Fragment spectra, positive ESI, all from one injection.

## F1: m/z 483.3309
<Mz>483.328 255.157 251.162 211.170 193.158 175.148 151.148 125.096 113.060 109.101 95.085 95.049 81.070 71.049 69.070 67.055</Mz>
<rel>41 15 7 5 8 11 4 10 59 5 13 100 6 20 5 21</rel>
<annotation>"C27H47O7+ (precursor)" "" "" "C13H23O2+" "C13H21O+" "C13H19+" "C11H19+" "C8H13O+" "C6H9O2+" "C8H13+" "C7H11+" "C6H7O+" "C6H9+" "C4H7O+" "C5H9+" "C5H7+"</annotation>
Call: Best ion formula, uncertain: C27H47O7+. Retention time: 7.3 min.

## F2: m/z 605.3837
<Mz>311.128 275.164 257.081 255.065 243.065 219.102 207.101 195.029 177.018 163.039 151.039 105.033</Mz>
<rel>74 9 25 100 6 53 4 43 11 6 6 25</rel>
<annotation>"C19H19O4+" "C17H23O3+" "C15H13O4+" "C15H11O4+" "C14H11O4+" "C13H15O3+" "C12H15O3+" "C9H7O5+" "C9H5O4+" "C9H7O3+" "C8H7O3+" "C7H5O+"</annotation>
Call: Likely formula C38H52O6 ([M+H]+, ion C38H53O6+). Retention time: 7.3 min.

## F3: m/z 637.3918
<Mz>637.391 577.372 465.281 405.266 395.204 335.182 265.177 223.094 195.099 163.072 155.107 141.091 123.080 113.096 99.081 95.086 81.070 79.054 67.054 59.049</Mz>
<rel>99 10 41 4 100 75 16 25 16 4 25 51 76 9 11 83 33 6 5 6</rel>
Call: Small ions: 155.107 C9H15O2+, 141.091 C8H13O2+, 123.080 C8H11O+, 113.096 C7H13O+, 99.081 C6H11O+, 95.086 C7H11+, 81.070 C6H9+, 79.054 C6H7+, 59.049 C3H7O+. Tentative formulas, best first: C33H58NaO10+ (score 0.12, explains 96%). Retention time: 7.3 min.

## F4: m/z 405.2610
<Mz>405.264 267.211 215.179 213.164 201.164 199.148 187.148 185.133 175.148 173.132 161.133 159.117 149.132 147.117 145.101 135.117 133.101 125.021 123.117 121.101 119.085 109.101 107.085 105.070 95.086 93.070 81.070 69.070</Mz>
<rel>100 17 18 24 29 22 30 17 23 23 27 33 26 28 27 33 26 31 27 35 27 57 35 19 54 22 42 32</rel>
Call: Small ions: 173.132 C13H17+, 161.133 C12H17+, 159.117 C12H15+, 149.132 C11H17+, 147.117 C11H15+, 145.101 C11H13+, 135.117 C10H15+, 133.101 C10H13+, 123.117 C9H15+, 119.085 C9H11+, 109.101 C8H13+, 107.085 C8H11+, 105.070 C8H9+, 95.086 C7H11+, 93.070 C7H9+, 81.070 C6H9+, 69.070 C5H9+. Tentative formulas, best first: C22H38NaO5+ (score 0.14, explains 100%); C28H37S+ (score 0.11, explains 95%). Retention time: 7.3 min.

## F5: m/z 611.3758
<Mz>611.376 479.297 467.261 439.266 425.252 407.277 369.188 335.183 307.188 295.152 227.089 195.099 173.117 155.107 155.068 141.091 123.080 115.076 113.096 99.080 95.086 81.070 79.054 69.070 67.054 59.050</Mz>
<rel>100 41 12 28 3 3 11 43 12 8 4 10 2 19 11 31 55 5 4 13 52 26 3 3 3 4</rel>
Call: Small ions: 155.107 C9H15O2+, 141.091 C8H13O2+, 123.080 C8H11O+, 115.076 C6H11O2+, 113.096 C7H13O+, 99.080 C6H11O+, 95.086 C7H11+, 81.070 C6H9+, 69.070 C5H9+, 67.054 C5H7+, 59.050 C3H7O+. Tentative formulas, best first: C31H56NaO10+ (score 0.23, explains 100%). Retention time: 7.3 min.

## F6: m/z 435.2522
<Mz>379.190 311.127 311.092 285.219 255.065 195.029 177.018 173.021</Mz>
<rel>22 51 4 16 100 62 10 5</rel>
<annotation>"C24H27O4+ loss of C4H8" "C19H19O4+" "" "" "C15H11O4+" "" "C9H5O4+" ""</annotation>
Call: Likely formula C28H34O4 ([M+H]+, ion C28H35O4+). Retention time: 7.3 min.

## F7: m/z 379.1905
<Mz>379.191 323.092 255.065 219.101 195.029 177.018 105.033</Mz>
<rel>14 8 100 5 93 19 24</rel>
<annotation>"C24H27O4+ (precursor)" "" "C15H11O4+" "C13H15O3+" "" "C9H5O4+" "C7H5O+"</annotation>
Call: Best ion formula, uncertain: C24H27O4+. Retention time: 7.4 min.

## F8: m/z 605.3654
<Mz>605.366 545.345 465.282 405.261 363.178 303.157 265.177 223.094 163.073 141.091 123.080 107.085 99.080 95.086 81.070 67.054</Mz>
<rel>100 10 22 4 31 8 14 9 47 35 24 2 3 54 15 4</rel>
<annotation>"C29H58KO10+ (precursor)" "C27H54KO8+ loss of C2H4O2" "" "" "C15H32KO7+" "C13H28KO5+" "" "" "" "C8H13O2+" "C8H11O+" "C8H11+" "C6H11O+" "C7H11+" "C6H9+" "C5H7+"</annotation>
Call: Best ion formula, uncertain: C29H58KO10+. Another ion of the same compound would help confirm this. Retention time: 7.4 min.

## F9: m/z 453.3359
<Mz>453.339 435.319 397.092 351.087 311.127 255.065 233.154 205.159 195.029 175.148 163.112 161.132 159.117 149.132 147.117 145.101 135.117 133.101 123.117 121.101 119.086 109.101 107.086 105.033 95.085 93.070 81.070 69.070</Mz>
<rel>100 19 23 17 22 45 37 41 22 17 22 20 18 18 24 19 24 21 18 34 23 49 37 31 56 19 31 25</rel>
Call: Small ions: 163.112 C11H15O+, 161.132 C12H17+, 159.117 C12H15+, 149.132 C11H17+, 147.117 C11H15+, 145.101 C11H13+, 135.117 C10H15+, 133.101 C10H13+, 123.117 C9H15+, 119.086 C9H11+, 109.101 C8H13+, 107.086 C8H11+, 95.085 C7H11+, 93.070 C7H9+, 81.070 C6H9+, 69.070 C5H9+. Retention time: 7.4 min.

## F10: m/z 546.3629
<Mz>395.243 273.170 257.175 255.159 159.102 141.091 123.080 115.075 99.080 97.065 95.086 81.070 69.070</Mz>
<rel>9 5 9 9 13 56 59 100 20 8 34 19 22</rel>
<annotation>"" "C14H25O5+" "C14H25O4+" "C14H23O4+" "C8H15O3+" "C8H13O2+" "C8H11O+" "C6H11O2+" "C6H11O+" "C6H9O+" "C7H11+" "C6H9+" "C5H9+"</annotation>
Call: Best ion formula, uncertain: C28H52NO9+. Retention time: 7.4 min.

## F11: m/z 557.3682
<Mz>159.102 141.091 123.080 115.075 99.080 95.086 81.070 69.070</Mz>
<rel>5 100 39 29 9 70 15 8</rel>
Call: Tentative formulas, best first: C30H53O9+ (score 0.89, explains 97%). If C30H53O9+: assigned ions: 159.102 C8H15O3+, 141.091 C8H13O2+, 123.080 C8H11O+, 115.075 C6H11O2+, 99.080 C6H11O+, 95.086 C7H11+, 81.070 C6H9+, 69.070 C5H9+. Retention time: 7.4 min.

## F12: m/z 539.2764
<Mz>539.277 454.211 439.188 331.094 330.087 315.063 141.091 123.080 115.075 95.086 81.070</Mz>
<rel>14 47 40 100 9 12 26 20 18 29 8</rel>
<annotation>"C33H40NaO5+ (precursor)" "C28H31NaO4+•" "C27H28NaO4+" "C19H16NaO4+" "" "C18H12NaO4+" "C8H13O2+" "C8H11O+" "C6H11O2+" "C7H11+" "C6H9+"</annotation>
Call: Likely formula C33H40O5 ([M+Na]+, ion C33H40NaO5+). Another ion of the same compound would help confirm this. Retention time: 7.4 min.

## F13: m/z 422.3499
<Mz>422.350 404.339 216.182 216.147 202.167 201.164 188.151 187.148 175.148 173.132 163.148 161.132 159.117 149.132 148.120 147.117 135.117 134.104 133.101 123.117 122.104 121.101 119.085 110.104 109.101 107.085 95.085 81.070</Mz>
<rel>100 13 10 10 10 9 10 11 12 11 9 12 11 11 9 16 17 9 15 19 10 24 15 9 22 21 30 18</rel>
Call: Neutral losses: H2O to 404.339. Small ions: 173.132 C13H17+, 163.148 C12H19+, 161.132 C12H17+, 159.117 C12H15+, 149.132 C11H17+, 147.117 C11H15+, 135.117 C10H15+, 133.101 C10H13+, 123.117 C9H15+, 119.085 C9H11+, 109.101 C8H13+, 107.085 C8H11+, 95.085 C7H11+, 81.070 C6H9+. Retention time: 7.4 min.

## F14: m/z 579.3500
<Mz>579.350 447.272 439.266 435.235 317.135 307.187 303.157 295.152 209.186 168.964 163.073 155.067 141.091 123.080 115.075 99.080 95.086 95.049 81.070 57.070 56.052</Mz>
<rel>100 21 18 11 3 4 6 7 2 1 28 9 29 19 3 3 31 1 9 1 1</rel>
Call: Small ions: 141.091 C8H13O2+, 123.080 C8H11O+, 115.075 C6H11O2+, 99.080 C6H11O+, 95.086 C7H11+, 81.070 C6H9+. Retention time: 7.5 min.

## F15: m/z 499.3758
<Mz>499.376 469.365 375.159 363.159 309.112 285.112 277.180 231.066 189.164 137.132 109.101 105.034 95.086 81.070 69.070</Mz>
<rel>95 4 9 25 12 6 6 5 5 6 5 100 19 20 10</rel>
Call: Small ions: 137.132 C10H17+, 109.101 C8H13+, 95.086 C7H11+, 81.070 C6H9+, 69.070 C5H9+. Tentative formulas, best first: C30H52NaO4+ (score 0.09, explains 77%). Retention time: 7.5 min.

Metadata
Source given for the study: environmental samples
Acquired on: Q Exactive
Sample: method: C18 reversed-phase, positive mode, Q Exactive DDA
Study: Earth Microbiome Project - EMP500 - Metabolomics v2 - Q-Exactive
